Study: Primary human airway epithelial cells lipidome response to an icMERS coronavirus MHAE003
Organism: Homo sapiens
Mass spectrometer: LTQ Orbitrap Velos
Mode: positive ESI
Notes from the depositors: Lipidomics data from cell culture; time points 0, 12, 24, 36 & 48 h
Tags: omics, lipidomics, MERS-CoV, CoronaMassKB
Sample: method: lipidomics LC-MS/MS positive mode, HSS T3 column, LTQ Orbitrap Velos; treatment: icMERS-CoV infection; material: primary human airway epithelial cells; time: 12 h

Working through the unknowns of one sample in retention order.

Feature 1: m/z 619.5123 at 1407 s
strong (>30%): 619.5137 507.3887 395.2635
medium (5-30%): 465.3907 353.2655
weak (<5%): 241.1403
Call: Reads as inorganic or metal-containing ion. This scan alone may not settle the call. Confidence 0.78.

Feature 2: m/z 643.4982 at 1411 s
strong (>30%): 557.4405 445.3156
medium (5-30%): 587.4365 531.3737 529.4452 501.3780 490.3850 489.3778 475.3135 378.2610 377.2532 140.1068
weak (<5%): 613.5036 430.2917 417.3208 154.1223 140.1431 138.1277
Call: Reads as inorganic or metal-containing ion. This scan alone may not settle the call. Confidence 0.78.

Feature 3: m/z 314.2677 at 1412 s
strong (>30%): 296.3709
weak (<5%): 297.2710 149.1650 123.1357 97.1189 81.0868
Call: Tentative composition C18H36NO3+. This scan alone may not settle the call. Some main peaks are unassigned, so the spectrum may be mixed.

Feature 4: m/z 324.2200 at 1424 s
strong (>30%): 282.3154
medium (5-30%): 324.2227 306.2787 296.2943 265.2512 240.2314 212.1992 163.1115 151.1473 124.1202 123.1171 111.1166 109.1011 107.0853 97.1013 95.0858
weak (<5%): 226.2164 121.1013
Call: By mass alone: 151.1473 C11H19+, 123.1171 C9H15+, 111.1166 C8H15+, 109.1011 C8H13+, 107.0853 C8H11+, 97.1013 C7H13+, 95.0858 C7H11+. No formula scored well. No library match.

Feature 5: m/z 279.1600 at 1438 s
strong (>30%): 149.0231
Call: Tentatively Dibutyl phthalate, CCCCOC(=O)c1ccccc1C(=O)OCCCC or a related isomer (C16H22O4, [M+H]+). Class: Benzene and substituted derivatives. Confidence 0.52.
Peak formulas, by exact mass: 149.0231: C8H5O3+ loss of C8H18O
Structure candidates for C16H22O4 [M+H]+, most likely first: Dibutyl phthalate, CCCCOC(=O)c1ccccc1C(=O)OCCCC, p=0.52 | Diisobutyl phthalate, CC(C)COC(=O)c1ccccc1C(=O)OCC(C)C, p=0.07 | MEHP, CCCCC(CC)COC(=O)c1ccccc1C(=O)O, p=0.05 | something else, p=0.36

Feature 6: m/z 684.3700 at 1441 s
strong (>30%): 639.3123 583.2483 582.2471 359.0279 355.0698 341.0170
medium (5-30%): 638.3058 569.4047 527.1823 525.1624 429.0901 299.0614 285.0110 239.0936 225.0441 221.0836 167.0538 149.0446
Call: Reads as siloxane background ion. Confidence 0.95.

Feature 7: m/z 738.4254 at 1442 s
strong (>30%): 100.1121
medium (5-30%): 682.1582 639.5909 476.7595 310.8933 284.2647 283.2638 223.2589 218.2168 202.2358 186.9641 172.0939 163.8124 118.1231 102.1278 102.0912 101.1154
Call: By mass alone: 118.1231 C6H16NO+, 102.1278 C6H16N+, 100.1121 C6H14N+. No formula scored well. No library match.

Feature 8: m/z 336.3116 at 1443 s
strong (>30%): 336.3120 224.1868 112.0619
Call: Tentatively CC(C)(C)CC(C)(C)Nc1ncnc(NC(C)(C)CC(C)(C)C)n1 (C19H37N5, [M+H]+). Class: Triazines. Confidence 0.51.
Peak formulas, by exact mass: 224.1868: C11H22N5+ loss of C8H16 | 336.3120: precursor
Structure candidates for C19H37N5 [M+H]+, most likely first: CC(C)(C)CC(C)(C)Nc1ncnc(NC(C)(C)CC(C)(C)C)n1, p=0.51 | 2-N,4-N-bis(2-ethylhexyl)-1,3,5-triazine-2,4-diamine, CCCCC(CC)CNc1ncnc(NCC(CC)CCCC)n1, p=0.06 | CCC(C)(C)C(C)(C)Nc1ncnc(NC(C)(C)C(C)(C)CC)n1, p=0.03 | something else, p=0.40
